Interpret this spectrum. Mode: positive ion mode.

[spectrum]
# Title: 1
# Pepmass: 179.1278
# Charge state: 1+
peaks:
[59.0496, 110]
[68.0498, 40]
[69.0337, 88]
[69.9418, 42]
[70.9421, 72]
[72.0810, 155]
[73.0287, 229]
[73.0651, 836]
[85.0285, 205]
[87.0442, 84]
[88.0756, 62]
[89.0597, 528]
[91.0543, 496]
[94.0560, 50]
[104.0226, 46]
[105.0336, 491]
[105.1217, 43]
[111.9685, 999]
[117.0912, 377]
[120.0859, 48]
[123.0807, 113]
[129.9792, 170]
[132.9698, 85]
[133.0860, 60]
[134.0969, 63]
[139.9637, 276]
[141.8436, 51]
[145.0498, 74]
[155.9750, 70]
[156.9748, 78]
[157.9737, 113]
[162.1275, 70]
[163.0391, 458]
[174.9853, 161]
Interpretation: Composition C8H19O4+; not identified further. Elutes at 1.7 min.

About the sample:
Sample: blank or medium control
